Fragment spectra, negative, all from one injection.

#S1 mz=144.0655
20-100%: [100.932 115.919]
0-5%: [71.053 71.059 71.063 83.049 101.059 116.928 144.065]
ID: Likely inorganic or metal-containing ion. Estimated probability 0.80. Eluted at 12.6 min. Energy setting: 21.5.

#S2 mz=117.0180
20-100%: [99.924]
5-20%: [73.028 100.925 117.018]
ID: Likely inorganic or metal-containing ion. Estimated probability 0.80. The spectrum may be mixed. Eluted at 12.6 min. Energy setting: 21.5.

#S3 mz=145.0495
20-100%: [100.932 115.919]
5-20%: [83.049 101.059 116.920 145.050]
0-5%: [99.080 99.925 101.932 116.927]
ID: Likely inorganic or metal-containing ion. Estimated probability 0.80. The spectrum may be mixed. Eluted at 12.6 min. Energy setting: 21.5.

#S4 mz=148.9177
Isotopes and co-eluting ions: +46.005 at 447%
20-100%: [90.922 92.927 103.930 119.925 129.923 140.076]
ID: Likely inorganic or metal-containing ion. Estimated probability 0.80. Eluted at 12.6 min. Energy setting: 21.5.

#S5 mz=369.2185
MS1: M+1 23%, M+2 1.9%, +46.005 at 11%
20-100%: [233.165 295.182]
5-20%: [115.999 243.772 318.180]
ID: Best ion formula, uncertain: C22H29N2O3-. A better scan would help confirm this. Estimated probability 0.80. Eluted at 12.7 min. Energy setting: 21.5.
Fragment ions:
233.165: C14H21N2O-
295.182: C19H23N2O-

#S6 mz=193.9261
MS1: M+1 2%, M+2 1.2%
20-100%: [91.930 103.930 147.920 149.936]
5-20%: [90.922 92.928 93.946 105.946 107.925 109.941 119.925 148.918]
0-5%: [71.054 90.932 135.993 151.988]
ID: Likely inorganic or metal-containing ion. Estimated probability 0.80. Eluted at 12.6 min. Energy setting: 21.5.

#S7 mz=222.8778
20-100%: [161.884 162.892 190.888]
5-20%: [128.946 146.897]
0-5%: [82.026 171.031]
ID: Likely inorganic or metal-containing ion. Estimated probability 0.80. Eluted at 12.7 min. Energy setting: 21.5.

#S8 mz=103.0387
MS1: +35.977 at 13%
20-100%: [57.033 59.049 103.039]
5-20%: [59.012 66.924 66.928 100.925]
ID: Mass differences fit CO2 to 59.049, CH2O2 to 57.033. Eluted at 12.7 min. Energy setting: 21.5.

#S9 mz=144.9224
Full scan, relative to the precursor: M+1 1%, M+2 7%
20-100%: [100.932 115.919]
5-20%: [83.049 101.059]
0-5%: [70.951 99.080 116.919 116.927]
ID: Likely inorganic or metal-containing ion. Estimated probability 0.80. Eluted at 12.6 min. Energy setting: 21.5.

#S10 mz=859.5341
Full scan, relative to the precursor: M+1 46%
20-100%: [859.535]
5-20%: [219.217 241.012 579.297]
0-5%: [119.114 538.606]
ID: Best ion formula, uncertain: C45H80O13P-. Eluted at 12.7 min. Energy setting: 21.5.

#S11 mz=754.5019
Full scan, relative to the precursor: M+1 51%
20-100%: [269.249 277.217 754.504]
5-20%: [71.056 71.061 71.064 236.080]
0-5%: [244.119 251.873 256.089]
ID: C41H73NO9P-; most likely C41H74NO9P as [M-H]-. No structure assigned. Class: Glycerophospholipids. Estimated probability 0.73. Eluted at 12.7 min. Energy setting: 21.5.
Fragment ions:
244.119: C11H18NO5-
269.249: C17H33O2-
277.217: C18H29O2-
754.504: C41H73NO9P- precursor

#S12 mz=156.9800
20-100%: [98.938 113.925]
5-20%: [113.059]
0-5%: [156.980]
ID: Likely inorganic or metal-containing ion. Estimated probability 0.80. Eluted at 12.6 min. Energy setting: 21.5.

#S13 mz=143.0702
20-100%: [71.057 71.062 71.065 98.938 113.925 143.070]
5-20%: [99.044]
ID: Likely inorganic or metal-containing ion. A better scan would help confirm this. Estimated probability 0.78. The spectrum may be mixed. Eluted at 12.7 min. Energy setting: 21.5.

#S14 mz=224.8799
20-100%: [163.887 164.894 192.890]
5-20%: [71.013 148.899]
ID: Likely inorganic or metal-containing ion. Estimated probability 0.80. Eluted at 12.6 min. Energy setting: 21.5.

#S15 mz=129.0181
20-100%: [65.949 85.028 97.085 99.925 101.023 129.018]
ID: Likely inorganic or metal-containing ion. A better scan would help confirm this. Estimated probability 0.78. The spectrum may be mixed. Eluted at 12.6 min. Energy setting: 21.5.

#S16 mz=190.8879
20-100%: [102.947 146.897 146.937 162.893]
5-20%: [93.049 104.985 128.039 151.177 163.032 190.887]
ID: Likely inorganic or metal-containing ion. Estimated probability 0.80. Eluted at 12.7 min. Energy setting: 21.5.

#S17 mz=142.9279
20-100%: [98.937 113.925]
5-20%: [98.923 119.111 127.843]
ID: Likely inorganic or metal-containing ion. Estimated probability 0.65. The spectrum may be mixed. Eluted at 12.7 min. Energy setting: 21.5.

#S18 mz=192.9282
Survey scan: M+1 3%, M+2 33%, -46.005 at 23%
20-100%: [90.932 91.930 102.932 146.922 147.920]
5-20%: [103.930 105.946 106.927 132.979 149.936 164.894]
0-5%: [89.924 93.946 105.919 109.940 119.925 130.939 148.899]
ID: Likely inorganic or metal-containing ion. Estimated probability 0.80. Eluted at 12.6 min. Energy setting: 21.5.

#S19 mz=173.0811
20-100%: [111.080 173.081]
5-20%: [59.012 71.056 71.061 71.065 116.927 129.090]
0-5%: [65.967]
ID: Likely inorganic or metal-containing ion. A better scan would help confirm this. Estimated probability 0.78. Eluted at 12.6 min. Energy setting: 21.5.

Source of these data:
Sample origin: Solanum lycopersicum
MS platform: Thermo Q Exactive Plus Orbitrap
Material: roots
Treatment: control (no waterlogging)
Method: C30 reversed phase, negative mode
Extract: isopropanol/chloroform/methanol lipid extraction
Strain: Moneymaker
Title: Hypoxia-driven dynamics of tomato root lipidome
